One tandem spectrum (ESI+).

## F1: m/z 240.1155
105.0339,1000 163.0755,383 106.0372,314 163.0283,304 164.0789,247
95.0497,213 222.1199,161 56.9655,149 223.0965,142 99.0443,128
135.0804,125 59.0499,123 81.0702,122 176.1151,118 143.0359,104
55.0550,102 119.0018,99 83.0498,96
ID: Best ion formula, uncertain: C13H19ClNO+. It comes off at 215 s.
Peak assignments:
135.0804 C9H11O+
105.0339 C7H5O+
95.0497 C6H7O+
83.0498 C5H7O+
81.0702 C6H9+
59.0499 C3H7O+
55.0550 C4H7+
Ranked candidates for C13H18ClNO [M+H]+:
N-(6-chlorohexyl)benzamide, O=C(NCCCCCCCl)c1ccccc1, p=27%
something else, p=73%

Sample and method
Source given for the study: chemicals
Acquired on: Q Exactive Plus
Material: carnitine
Setting: Metal surface
Time: 45 min
Dose: 100 uM
Dataset: Swabbing Project Massive Documents data
